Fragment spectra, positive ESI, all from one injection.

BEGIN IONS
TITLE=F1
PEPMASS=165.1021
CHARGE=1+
72.0446 100 C3H6NO+ (loss of C6H7N)
91.0541 3
95.0489 4
119.0492 5 C8H7O+ (loss of CH6N2)
119.0855 2
120.0441 3
123.0440 2
137.0957 6
141.9781 6
142.9670 3
147.0438 26
147.0804 3
148.0478 3
165.1023 36 C9H13N2O+ precursor
END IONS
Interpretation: [M+H]+ of C9H12N2O, probably Fenuron, CN(C)C(=O)Nc1ccccc1. Estimated probability 0.84. Retention 2.5 min.
Possible structures for C9H12N2O [M+H]+ (probability): Fenuron, CN(C)C(=O)Nc1ccccc1: 0.84 | none of these: 0.16

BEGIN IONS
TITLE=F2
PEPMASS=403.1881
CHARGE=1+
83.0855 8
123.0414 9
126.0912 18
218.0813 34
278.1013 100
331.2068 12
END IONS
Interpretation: Ion formula probably C24H28NaO4+. This ion alone may not settle the call. Some main peaks are unassigned, so the spectrum may be mixed. Retention 3.9 min.

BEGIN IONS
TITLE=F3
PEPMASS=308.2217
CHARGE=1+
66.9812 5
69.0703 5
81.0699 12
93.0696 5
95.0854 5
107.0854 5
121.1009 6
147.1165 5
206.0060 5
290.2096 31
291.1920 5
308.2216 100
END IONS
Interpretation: Ion formula C18H30NO3+; adduct and structure open. Retention 4.0 min.

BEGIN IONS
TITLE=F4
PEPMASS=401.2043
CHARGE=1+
58.0213 5
62.9299 5
72.0809 5 C4H10N+
114.0911 7 C6H12NO+
123.0418 9 C5H8NaO2+
131.0072 6
133.1449 7
137.0566 8
229.1546 6 C11H21N2O3+
251.1362 68 C11H20N2NaO3+
251.9070 7
303.8763 7
386.7199 7
401.2042 100 C20H30N2NaO5+ precursor
END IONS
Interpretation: Ion formula probably C20H30N2NaO5+. Estimated probability 0.79. Retention 4.1 min.

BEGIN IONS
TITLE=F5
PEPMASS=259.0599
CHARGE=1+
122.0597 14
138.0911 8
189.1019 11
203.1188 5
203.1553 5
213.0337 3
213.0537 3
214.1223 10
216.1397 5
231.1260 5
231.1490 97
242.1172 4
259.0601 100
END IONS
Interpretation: By mass alone: 122.0597 C7H8NO+. Retention 4.3 min.

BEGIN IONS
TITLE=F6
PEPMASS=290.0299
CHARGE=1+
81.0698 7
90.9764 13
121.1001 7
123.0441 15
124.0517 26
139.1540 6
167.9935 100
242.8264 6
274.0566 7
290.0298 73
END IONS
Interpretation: Ranked ion formulas (unconfirmed): C14H12NO2S2+ (score 0.88, explains 61%). If right, neutral C14H11NO2S2, [M+H]+. Under C14H12NO2S2+: assigned ions: 167.9935 C7H6NS2+, 123.0441 C7H7O2+. Retention 5.0 min.

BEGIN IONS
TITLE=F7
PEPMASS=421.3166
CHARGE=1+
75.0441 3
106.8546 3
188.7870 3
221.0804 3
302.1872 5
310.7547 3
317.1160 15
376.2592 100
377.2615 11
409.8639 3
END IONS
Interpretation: Ranked ion formulas (unconfirmed): C23H41N4O3+ (score 0.17, explains 47%). Losses from the precursor: C2H7N to 376.2592. Retention 5.3 min.

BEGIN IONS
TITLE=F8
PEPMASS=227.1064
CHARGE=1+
69.0701 5 C5H9+
83.0852 4
90.9766 63
91.0542 22 C7H7+
95.0854 6 C7H11+
97.0285 6 C5H5O2+
103.0542 5 C8H7+
105.0696 4 C8H9+
109.1012 4
117.0699 33 C9H9+
121.0646 14 C8H9O+
121.1008 5
123.0441 5 C7H7O2+
123.0802 4 C8H11O+
124.9137 4
129.0699 8 C10H9+ (loss of C5H6O2)
131.0851 5 C10H11+ (loss of C5H4O2)
135.0439 7 C8H7O2+ (loss of C7H8)
141.0704 4 C11H9+ (loss of C4H6O2)
143.0853 10 C11H11+ (loss of C4H4O2)
149.0597 27 C9H9O2+ (loss of C6H6)
151.1484 5
158.9644 7
167.0852 8 C13H11+ (loss of C2H4O2)
194.0725 8 C14H10O+•
209.0957 6 C15H13O+ (loss of H2O)
212.0823 10 C14H12O2+•
227.1066 100 C15H15O2+ precursor
END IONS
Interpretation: Ion formula probably C15H15O2+. Estimated probability 0.76. Retention 5.5 min.
Possible structures for C15H14O2 [M+H]+ (probability): Pinosylvin methyl ether, COc1cc(O)cc(C=Cc2ccccc2)c1: 0.47 | none of these: 0.53

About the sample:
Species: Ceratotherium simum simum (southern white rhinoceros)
MS platform: Q Exactive
Study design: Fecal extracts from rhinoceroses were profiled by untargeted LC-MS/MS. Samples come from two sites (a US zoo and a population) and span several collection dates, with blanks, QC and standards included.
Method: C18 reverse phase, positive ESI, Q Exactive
Material: feces
Extract: methanol-water (1:1)
Sex: male
Health: healthy
Study: SD Zoo - Rhino fecal samples 2019
Repository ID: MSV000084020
